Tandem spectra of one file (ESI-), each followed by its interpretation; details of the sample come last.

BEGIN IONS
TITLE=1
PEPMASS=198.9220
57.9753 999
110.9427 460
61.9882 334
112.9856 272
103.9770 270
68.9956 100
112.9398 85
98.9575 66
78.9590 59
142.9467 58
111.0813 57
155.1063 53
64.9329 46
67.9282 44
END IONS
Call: Likely inorganic or metal-containing ion. Retention time: 413 s. CE 40.

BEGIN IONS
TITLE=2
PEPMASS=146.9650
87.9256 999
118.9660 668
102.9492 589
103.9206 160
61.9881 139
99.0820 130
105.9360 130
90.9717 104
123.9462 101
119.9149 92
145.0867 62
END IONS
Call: Likely inorganic or metal-containing ion. The spectrum may be mixed. Retention time: 413 s. CE 40.

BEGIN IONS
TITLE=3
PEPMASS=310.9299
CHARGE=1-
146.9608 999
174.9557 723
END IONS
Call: Likely inorganic or metal-containing ion. Retention time: 414 s. CE 40.

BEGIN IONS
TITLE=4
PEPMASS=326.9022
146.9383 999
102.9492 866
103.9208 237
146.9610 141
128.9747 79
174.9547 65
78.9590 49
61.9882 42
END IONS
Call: Likely inorganic or metal-containing ion. Retention time: 415 s. CE 40.

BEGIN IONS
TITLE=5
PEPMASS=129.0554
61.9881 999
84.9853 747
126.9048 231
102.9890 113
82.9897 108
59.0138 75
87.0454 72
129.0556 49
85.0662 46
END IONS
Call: Composition C6H9O3-; not identified further. Some main peaks are unassigned, so the spectrum may be mixed. The spectrum may be mixed. Retention time: 415 s. CE 40.

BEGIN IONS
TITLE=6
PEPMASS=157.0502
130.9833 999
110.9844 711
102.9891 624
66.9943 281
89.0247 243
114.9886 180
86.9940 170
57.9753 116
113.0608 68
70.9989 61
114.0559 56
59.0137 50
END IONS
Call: Best ion formula, uncertain: C7H9O4-. Some main peaks are unassigned, so the spectrum may be mixed. The spectrum may be mixed. Retention time: 415 s. CE 40.

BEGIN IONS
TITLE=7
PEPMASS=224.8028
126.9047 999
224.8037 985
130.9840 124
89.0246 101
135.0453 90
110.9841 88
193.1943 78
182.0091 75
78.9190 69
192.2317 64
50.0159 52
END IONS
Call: Likely inorganic or metal-containing ion. Retention time: 415 s. CE 40.

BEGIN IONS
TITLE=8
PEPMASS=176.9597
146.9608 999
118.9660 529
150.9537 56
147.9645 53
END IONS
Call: Likely inorganic or metal-containing ion. The spectrum may be mixed. Retention time: 416 s. CE 40.

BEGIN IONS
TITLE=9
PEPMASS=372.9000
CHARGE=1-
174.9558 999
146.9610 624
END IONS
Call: Likely inorganic or metal-containing ion. Retention time: 417 s. CE 40.

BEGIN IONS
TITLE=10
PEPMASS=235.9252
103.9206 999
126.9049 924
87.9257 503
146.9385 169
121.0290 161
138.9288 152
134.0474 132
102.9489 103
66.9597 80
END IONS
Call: Likely inorganic or metal-containing ion. Retention time: 418 s. CE 40.

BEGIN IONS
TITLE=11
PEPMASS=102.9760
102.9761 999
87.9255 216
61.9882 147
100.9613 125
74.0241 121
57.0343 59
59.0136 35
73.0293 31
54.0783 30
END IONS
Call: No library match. No confident formula. The spectrum may be mixed. Retention time: 418 s. CE 40.

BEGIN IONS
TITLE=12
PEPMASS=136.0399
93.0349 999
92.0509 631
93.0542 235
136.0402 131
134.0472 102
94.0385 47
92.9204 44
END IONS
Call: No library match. No confident formula. Losses from the precursor: HNCO to 93.0349, CO2 to 92.0509. Retention time: 420 s. CE 40.

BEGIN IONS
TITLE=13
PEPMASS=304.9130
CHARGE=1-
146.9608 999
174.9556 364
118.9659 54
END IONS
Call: Likely inorganic or metal-containing ion. Retention time: 420 s. CE 40.

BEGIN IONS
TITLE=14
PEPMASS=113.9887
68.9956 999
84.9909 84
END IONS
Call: [M-H]- of C2HF3O2, probably Trifluoroacetic acid, O=C(O)C(F)(F)F. What was isolated is the M+1 isotope of that ion. Retention time: 421 s. CE 40.

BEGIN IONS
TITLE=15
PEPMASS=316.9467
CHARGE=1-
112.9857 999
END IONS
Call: Likely inorganic or metal-containing ion. Retention time: 422 s. CE 40.

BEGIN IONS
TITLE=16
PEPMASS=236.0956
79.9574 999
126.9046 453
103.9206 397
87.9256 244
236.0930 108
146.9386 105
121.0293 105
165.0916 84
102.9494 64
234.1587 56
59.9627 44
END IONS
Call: Best ion formula, uncertain: C9H18NO4S-. This spectrum alone may not be enough to confirm it. The spectrum may be mixed. Retention time: 424 s. CE 40.

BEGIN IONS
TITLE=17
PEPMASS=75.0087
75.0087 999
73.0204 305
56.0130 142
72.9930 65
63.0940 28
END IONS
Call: Best ion formula, uncertain: C2H3O3-. Retention time: 425 s. CE 40.

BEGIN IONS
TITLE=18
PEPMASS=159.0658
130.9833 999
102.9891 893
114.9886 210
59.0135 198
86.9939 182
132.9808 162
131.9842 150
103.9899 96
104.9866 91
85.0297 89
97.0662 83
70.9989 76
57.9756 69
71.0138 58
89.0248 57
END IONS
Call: Best ion formula, uncertain: C7H11O4-. This spectrum alone may not be enough to confirm it. Some main peaks are unassigned, so the spectrum may be mixed. The spectrum may be mixed. Retention time: 425 s. CE 40.

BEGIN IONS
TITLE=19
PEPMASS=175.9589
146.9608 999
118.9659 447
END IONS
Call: Likely inorganic or metal-containing ion. Retention time: 426 s. CE 40.

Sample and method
Sample origin: Caenorhabditis elegans
Preparation in this study: Pooled samples resuspended in 120 uL water; HSS T3 UPLC, water/acetonitrile with 0.1% formic acid gradient; Q Exactive Orbitrap, positive and negative, 70-1000 m/z, data-dependent MS/MS.
Method: negative mode
Fraction: 4.5-5 min
Treatment: heat shock
Sample metadata: fractionation: fraction 4.5-5 min
Study: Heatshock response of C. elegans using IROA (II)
